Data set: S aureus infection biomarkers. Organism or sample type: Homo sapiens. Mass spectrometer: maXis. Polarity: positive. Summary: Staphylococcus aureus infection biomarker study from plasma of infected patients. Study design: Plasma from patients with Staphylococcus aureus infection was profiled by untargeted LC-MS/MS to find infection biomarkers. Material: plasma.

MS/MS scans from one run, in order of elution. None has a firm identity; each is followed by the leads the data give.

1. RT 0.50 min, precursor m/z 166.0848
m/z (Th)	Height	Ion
91.0526	12	C7H7+ (C2H5NO2 lost)
93.0676	4	C7H9+ (C2H3NO2 lost)
103.0526	100	C8H7+ (CH5NO2 lost)
104.0562	10
120.0788	74	C8H10N+ (CH2O2 lost)
121.0818	8
Interpretation: Tentatively Phenylalanine, NC(Cc1ccccc1)C(=O)O (C9H11NO2, [M+H]+). (p = 0.68).
Ranked candidates for C9H11NO2 [M+H]+: 0.68 Phenylalanine, NC(Cc1ccccc1)C(=O)O; 0.32 not listed

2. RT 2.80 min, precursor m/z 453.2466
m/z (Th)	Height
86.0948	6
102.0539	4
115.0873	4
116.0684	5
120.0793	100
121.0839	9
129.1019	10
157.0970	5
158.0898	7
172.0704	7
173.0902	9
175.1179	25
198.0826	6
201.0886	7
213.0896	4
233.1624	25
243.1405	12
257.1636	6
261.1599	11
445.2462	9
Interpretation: By mass alone: 116.0684 C5H10NO2+, 86.0948 C5H12N+. No formula scored well. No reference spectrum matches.

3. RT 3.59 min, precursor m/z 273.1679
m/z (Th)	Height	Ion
81.0648	6
95.0834	50	C7H11+
96.0867	9
105.0678	22	C8H9+
106.0715	4
123.0792	100	C8H11O+
124.0843	7
151.0721	17
169.0858	6	C9H13O3+
255.1631	8
Interpretation: Tentative composition C14H25O5+. (p = 0.62)

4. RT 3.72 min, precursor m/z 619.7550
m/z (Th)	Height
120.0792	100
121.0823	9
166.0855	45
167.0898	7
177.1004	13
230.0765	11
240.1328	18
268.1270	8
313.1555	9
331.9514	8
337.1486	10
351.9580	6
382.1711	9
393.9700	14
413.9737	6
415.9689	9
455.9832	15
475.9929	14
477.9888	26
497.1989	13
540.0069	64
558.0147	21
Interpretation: Reads as inorganic or metal-containing ion. This scan alone may not settle the call. (p = 0.70)

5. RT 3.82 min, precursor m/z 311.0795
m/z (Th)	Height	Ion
92.0475	7	C6H6N+ (*c1ccc(N)cc1)
108.0426	44	C6H6NO+
141.0518	8
154.0601	13	C6H8N3O2+ (*Nc1cc(OC)nc(OC)n1)
155.0669	6
156.0096	26	C6H6NO2S+ (*S(=O)(=O)c1ccc(N)cc1)
156.0752	100	C6H10N3O2+ (*Nc1cc(OC)nc(OC)n1)
157.0775	9
173.0571	12
218.0215	7	C6H8N3O4S+ (*S(=O)(=O)Nc1cc(OC)nc(OC)n1)
230.0795	6
245.1001	9	C12H13N4O2+ (H2O2S lost)
311.0753	6	C12H15N4O4S+ (precursor)
Interpretation: Likely Sulfadimethoxine, COc1cc(NS(=O)(=O)c2ccc(N)cc2)nc(OC)n1 (C12H14N4O4S, [M+H]+). Likely class: Benzene and substituted derivatives. (p = 0.78).
Ranked candidates for C12H14N4O4S [M+H]+: 0.78 Sulfadimethoxine, COc1cc(NS(=O)(=O)c2ccc(N)cc2)nc(OC)n1; 0.09 sulphamoprine, COc1cc(OC)nc(NS(=O)(=O)c2ccc(N)cc2)n1; 0.05 Sulfadoxine, COc1ncnc(NS(=O)(=O)c2ccc(N)cc2)c1OC; 0.08 not listed

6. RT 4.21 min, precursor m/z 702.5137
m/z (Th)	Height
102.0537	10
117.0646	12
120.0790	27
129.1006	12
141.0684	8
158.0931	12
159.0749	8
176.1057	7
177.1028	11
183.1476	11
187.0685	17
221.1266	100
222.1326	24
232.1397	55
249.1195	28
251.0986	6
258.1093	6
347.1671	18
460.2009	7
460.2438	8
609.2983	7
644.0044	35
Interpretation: By mass alone: 102.0537 C4H8NO2+. No formula scored well. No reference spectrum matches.

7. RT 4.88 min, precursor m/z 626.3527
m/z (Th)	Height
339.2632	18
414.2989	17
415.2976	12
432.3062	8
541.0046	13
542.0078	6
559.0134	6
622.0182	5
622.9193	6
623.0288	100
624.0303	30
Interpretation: C32H52NO11+; most likely C32H51NO11 as [M+H]+. No structure assigned. Some main peaks are unassigned, so the spectrum may be mixed.

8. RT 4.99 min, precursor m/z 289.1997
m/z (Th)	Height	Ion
77.0410	7
81.0609	5
93.0689	29	C7H9+
95.0832	25	C7H11+
97.0643	10	C6H9O+
97.1003	20	C7H13+
98.0639	6
101.0516	7
105.0699	7	C8H9+
107.0846	8	C8H11+
111.0923	6
111.1119	7
121.0992	100	C9H13+
122.1010	6
139.1081	59
140.1088	8
185.1160	16	C10H17O3+
203.0608	8
203.1255	26	C10H19O4+ (C5H10O lost)
235.1614	13
253.1823	8
271.1883	22	C15H27O4+ (H2O lost)
Interpretation: Tentatively neopentyl glycol sebacate, CC(C)(CO)COC(=O)CCCCCCCCC(=O)O (C15H28O5, [M+H]+). (p = 0.56).
Ranked candidates for C15H28O5 [M+H]+: 0.56 neopentyl glycol sebacate, CC(C)(CO)COC(=O)CCCCCCCCC(=O)O; 0.44 not listed

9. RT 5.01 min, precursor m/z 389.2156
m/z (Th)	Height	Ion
97.0635	9	C6H9O+
97.0977	7
101.0570	9	C5H9O2+
107.0846	10	C8H11+
109.1010	8	C8H13+
111.0384	13
125.0570	16	C7H9O2+
125.0768	7
125.0952	23	C8H13O+
143.0691	12	C7H11O3+
157.0804	23
171.0989	16	C9H15O3+
175.0946	24	C8H15O4+
189.1126	15	C9H17O4+
201.1109	53	C10H17O4+
202.1140	15
215.1263	21	C11H19O4+
229.1432	100	C12H21O4+
243.1566	47	C13H23O4+
244.1576	9
327.1571	7
345.1637	7
Interpretation: C19H33O8+; most likely C19H32O8 as [M+H]+. No structure assigned. Likely class: Fatty Acyls. This scan alone may not settle the call. (p = 0.89).
Ranked candidates for C19H32O8 [M+H]+: 0.15 CC(C)(COC(=O)CCCCCCCC(=O)O)COC(=O)CCCC(=O)O (in silico); 0.85 not listed

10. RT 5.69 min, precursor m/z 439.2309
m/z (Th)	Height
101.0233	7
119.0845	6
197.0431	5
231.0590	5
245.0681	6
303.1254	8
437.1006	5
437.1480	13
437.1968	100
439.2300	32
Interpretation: The ion is C21H36NaO8+. This scan alone may not settle the call. Some main peaks are unassigned, so the spectrum may be mixed.

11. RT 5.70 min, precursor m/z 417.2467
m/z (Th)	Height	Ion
107.0844	11	C8H11+
119.0838	100	C9H11+
120.0900	10
135.0801	5	C9H11O+
189.1034	6
285.2045	9	C16H29O4+
Interpretation: Tentative composition C21H37O8+. Another ion of the same compound would help confirm this. (p = 0.56)

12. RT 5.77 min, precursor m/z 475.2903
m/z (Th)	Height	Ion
97.0990	8	C7H13+
107.0838	6	C8H11+
115.0384	7	C5H7O3+
125.0576	6	C7H9O2+
125.0936	27	C8H13O+
135.0787	5	C9H11O+
143.0689	7	C7H11O3+
153.0905	5	C9H13O2+
171.0988	18	C9H15O3+
189.1109	33	C9H17O4+
201.1132	15
211.1325	15	C12H19O3+
229.1426	100	C12H21O4+
230.1460	11
239.1656	4
257.1732	31	C14H25O4+
258.1740	8
271.1880	5	C15H27O4+
287.1849	25	C15H27O5+
315.2162	6	C17H31O5+
399.2366	7	C21H35O7+ (C3H8O2 lost)
457.2777	7	C24H41O8+ (H2O lost)
Interpretation: C24H43O9+; most likely C24H42O9 as [M+H]+. No structure assigned. This scan alone may not settle the call. (p = 0.84)

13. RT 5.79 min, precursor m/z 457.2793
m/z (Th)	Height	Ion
97.0995	9	C7H13+
107.0848	20	C8H11+
115.0392	10	C5H7O3+
117.0687	8	C9H9+
121.1003	7	C9H13+
125.0946	54	C8H13O+
127.0686	7
135.0791	25	C9H11O+
141.0909	8	C8H13O2+
153.0895	26	C9H13O2+
171.1000	51	C9H15O3+
172.0986	8
189.1127	49	C9H17O4+
190.1153	10
193.1214	9	C12H17O2+
211.1322	60	C12H19O3+
229.1424	100	C12H21O4+
230.1496	12
257.1700	21	C14H25O4+
258.1711	8
399.2353	7	C21H35O7+ (C3H6O lost)
457.2750	12	C24H41O8+ (precursor)
Interpretation: Tentative composition C24H41O8+. (p = 0.55)

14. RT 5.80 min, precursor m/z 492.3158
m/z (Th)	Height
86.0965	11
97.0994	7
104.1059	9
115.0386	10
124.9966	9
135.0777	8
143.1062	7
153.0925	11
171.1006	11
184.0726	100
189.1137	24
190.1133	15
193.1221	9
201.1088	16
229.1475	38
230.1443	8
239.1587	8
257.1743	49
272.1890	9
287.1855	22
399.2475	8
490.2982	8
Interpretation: By mass alone: 104.1059 C5H14NO+, 97.0994 C7H13+, 86.0965 C5H12N+. No formula scored well. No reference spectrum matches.

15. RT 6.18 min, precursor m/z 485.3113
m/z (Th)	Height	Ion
97.1001	25	C7H13+
107.0839	22	C8H11+
125.0941	100	C8H13O+
126.0985	14
135.0784	19	C9H11O+
153.0895	73	C9H13O2+
154.0943	11
171.1002	75	C9H15O3+
184.0725	29
189.1104	83	C9H17O4+
190.1142	13
193.1229	18	C12H17O2+
211.1324	49	C12H19O3+
221.1540	32	C14H21O2+
229.1430	60	C12H21O4+
239.1633	76	C14H23O3+
257.1730	93	C14H25O4+
258.1798	17
297.2040	18	C17H29O4+
409.2603	22
427.2722	18
485.3112	50	C26H45O8+ (precursor)
Interpretation: Tentative composition C26H45O8+. (p = 0.70)

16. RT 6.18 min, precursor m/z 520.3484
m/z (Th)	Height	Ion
125.0944	33	C8H13O+
143.0697	7	C7H11O3+
153.0906	15	C9H13O2+
171.1005	41	C9H15O3+
184.0721	8
189.1116	63	C9H17O4+
190.1129	7
211.1321	16	C12H19O3+
221.1538	13	C14H21O2+
229.1422	82	C12H21O4+
230.1449	9
239.1638	22	C14H23O3+
257.1737	100	C14H25O4+
258.1771	16
297.2062	6	C17H29O4+
315.2156	45	C17H31O5+
316.2179	8
399.2366	13
409.2575	7	C23H37O6+
427.2698	27	C23H39O7+ (C3H11NO2 lost)
485.3104	60	C26H45O8+ (H2O + NH3 lost)
486.3140	19
Interpretation: Tentative composition C26H50NO9+. (p = 0.54)

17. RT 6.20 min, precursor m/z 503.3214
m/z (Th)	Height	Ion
97.0999	10	C7H13+
107.0837	5	C8H11+
125.0947	34	C8H13O+
135.0789	5	C9H11O+
143.0690	4	C7H11O3+
153.0899	10	C9H13O2+
171.1004	32	C9H15O3+
189.1114	42	C9H17O4+
193.1217	5	C12H17O2+
211.1318	15	C12H19O3+
221.1527	8	C14H21O2+
229.1428	100	C12H21O4+
230.1470	12
239.1641	14	C14H23O3+
257.1745	40	C14H25O4+
258.1783	5
315.2166	27	C17H31O5+
316.2195	5
399.2373	7	C21H35O7+
427.2688	8	C23H39O7+ (C3H8O2 lost)
485.3118	19	C26H45O8+ (H2O lost)
486.3136	6
Interpretation: C26H47O9+; most likely C26H46O9 as [M+H]+. No structure assigned. (p = 0.78)

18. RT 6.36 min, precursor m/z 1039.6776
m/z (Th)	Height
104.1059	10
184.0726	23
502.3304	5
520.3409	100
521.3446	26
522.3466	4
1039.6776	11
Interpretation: Tentative composition C52H101N2O14P2+. Some main peaks are unassigned, so the spectrum may be mixed.

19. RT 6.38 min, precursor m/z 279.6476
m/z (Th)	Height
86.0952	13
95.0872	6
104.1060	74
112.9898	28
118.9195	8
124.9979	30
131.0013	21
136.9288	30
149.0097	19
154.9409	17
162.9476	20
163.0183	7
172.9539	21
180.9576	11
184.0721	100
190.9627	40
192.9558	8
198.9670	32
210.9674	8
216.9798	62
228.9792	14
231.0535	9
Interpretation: No formula scored well. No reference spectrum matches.

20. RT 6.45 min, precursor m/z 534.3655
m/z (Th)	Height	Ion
125.0957	25	C8H13O+
135.1151	13	C10H15+
139.1124	20	C9H15O+
157.0863	12	C8H13O3+
171.0997	24	C9H15O3+
184.0732	22
189.1121	39	C9H17O4+
203.1275	38	C10H19O4+
217.1455	21
229.1431	38	C12H21O4+
243.1596	100
257.1745	60	C14H25O4+
258.1756	11
271.1894	24	C15H27O4+
285.2070	25
315.2167	20	C17H31O5+
329.2308	18	C18H33O5+
413.2585	17
441.2928	12
455.2990	20	C25H43O7+ (C2H9NO2 lost)
499.3286	24
500.3356	17
Interpretation: Tentative composition C27H52NO9+. (p = 0.90)

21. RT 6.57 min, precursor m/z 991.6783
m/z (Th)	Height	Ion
104.1057	10	C5H14NO+
184.0727	23
478.3307	6
496.3414	100
497.3445	29
498.3471	4
991.6780	18
Interpretation: The ion is C48H101N2O14P2+. This scan alone may not settle the call. (p = 0.91)

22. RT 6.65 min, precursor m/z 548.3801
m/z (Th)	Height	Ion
97.1002	4	C7H13+
125.0948	21	C8H13O+
153.0906	7	C9H13O2+
171.1010	36	C9H15O3+
184.0731	14
189.1118	45	C9H17O4+
190.1152	4
221.1534	11	C14H21O2+
239.1640	20	C14H23O3+
257.1747	100
258.1781	15
343.2484	28	C19H35O5+
344.2509	6
409.2603	6
427.2701	40
428.2740	9
513.3440	46	C28H49O8+ (H2O + NH3 lost)
514.3473	14
Interpretation: Tentative composition C28H54NO9+. (p = 0.76)
